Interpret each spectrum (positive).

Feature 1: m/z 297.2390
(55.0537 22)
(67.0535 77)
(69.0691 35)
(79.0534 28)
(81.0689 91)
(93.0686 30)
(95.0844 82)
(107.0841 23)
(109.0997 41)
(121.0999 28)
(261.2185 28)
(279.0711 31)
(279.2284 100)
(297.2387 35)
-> Mass differences fit H2O to 279.2284, 2 H2O to 261.2185. Low-mass fragments fit 67.0535 C5H7+, 55.0537 C4H7+. No confident formula. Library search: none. It comes off at 454 s.

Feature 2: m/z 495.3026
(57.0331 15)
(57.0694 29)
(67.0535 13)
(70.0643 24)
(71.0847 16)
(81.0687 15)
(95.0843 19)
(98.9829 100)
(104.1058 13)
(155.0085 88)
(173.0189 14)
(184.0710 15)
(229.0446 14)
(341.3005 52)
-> Low-mass fragments fit 67.0535 C5H7+, 57.0694 C4H9+, 57.0331 C3H5O+. No confident formula. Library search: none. It comes off at 454 s.

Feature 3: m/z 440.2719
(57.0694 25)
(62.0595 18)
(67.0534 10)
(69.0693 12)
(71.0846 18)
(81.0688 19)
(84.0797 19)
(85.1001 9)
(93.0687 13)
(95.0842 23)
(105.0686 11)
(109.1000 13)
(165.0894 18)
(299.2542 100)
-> Low-mass fragments fit 69.0693 C5H9+, 62.0595 C2H8NO+, 57.0694 C4H9+. No confident formula. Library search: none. It comes off at 454 s.

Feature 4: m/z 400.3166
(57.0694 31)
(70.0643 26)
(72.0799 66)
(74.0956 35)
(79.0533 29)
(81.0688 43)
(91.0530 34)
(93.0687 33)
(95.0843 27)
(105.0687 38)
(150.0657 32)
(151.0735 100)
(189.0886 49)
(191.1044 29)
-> Low-mass fragments fit 57.0694 C4H9+. No confident formula. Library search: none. It comes off at 454 s.

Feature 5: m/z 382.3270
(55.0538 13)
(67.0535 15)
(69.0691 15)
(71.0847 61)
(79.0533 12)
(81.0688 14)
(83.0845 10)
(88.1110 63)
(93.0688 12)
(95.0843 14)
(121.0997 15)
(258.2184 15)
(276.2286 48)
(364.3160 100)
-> Mass differences fit H2O to 364.3160. Low-mass fragments fit 55.0538 C4H7+. No confident formula. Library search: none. It comes off at 454 s.

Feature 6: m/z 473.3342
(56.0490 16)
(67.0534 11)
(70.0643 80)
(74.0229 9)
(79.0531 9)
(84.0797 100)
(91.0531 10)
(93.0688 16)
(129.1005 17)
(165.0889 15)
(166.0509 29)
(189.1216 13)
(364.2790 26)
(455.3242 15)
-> Mass differences fit H2O to 455.3242. Low-mass fragments fit 56.0490 C3H6N+. No confident formula. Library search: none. It comes off at 454 s.

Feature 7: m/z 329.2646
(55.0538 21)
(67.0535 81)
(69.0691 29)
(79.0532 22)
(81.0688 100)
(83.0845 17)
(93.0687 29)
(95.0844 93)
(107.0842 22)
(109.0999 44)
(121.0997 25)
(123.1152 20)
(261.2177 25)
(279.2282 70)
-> Low-mass fragments fit 67.0535 C5H7+, 55.0538 C4H7+. No confident formula. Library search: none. It comes off at 455 s.

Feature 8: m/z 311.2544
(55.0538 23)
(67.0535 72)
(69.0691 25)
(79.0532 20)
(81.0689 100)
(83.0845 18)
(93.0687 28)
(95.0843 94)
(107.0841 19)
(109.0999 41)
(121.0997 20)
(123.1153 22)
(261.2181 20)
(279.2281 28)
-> Mass differences fit CH4O to 279.2281. Low-mass fragments fit 55.0538 C4H7+. No confident formula. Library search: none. It comes off at 455 s.

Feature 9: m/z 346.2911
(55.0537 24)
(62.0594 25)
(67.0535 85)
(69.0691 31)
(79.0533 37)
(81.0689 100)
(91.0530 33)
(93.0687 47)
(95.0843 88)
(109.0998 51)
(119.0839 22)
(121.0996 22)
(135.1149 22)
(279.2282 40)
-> Low-mass fragments fit 62.0594 C2H8NO+, 55.0537 C4H7+. No confident formula. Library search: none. It comes off at 456 s.

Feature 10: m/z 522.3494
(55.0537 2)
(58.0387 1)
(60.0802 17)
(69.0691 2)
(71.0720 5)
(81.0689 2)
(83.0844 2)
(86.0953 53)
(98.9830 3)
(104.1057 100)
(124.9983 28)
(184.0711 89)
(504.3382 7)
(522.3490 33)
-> Best ion formula, uncertain: C26H51NO7P+. The selected precursor is its M+2 isotope peak. It comes off at 457 s.

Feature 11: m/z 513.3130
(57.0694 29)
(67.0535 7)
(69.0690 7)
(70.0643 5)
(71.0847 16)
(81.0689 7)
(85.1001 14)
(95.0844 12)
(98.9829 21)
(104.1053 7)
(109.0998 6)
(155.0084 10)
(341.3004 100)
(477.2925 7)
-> Low-mass fragments fit 57.0694 C4H9+. No confident formula. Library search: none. It comes off at 457 s.

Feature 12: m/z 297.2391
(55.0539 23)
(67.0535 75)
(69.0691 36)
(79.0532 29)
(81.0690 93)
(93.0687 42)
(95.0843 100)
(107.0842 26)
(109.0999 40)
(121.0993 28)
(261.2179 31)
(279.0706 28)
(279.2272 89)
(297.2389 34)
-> Mass differences fit H2O to 279.2272, 2 H2O to 261.2179. Low-mass fragments fit 67.0535 C5H7+, 55.0539 C4H7+. No confident formula. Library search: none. It comes off at 458 s.

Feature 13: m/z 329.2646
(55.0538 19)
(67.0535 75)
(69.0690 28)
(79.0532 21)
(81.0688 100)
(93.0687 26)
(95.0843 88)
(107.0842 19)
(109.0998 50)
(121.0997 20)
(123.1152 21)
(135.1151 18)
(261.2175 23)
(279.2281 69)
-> Low-mass fragments fit 55.0538 C4H7+. No confident formula. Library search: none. It comes off at 458 s.

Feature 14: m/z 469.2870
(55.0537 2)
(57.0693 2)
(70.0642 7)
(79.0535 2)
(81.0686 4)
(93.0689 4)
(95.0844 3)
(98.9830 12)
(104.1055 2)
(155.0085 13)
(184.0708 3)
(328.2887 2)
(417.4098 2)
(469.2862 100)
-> Low-mass fragments fit 57.0693 C4H9+, 55.0537 C4H7+. No confident formula. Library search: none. It comes off at 459 s.

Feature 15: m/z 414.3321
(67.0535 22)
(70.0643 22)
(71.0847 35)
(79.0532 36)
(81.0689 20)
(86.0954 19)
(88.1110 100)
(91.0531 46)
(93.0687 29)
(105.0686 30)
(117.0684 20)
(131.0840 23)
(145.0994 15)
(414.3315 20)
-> No confident formula. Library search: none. It comes off at 459 s.

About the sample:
Source: Mus musculus
MS platform: Q Exactive
Run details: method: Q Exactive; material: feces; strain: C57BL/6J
Project: Hyperglycemic Gut Antibiotic Resilience
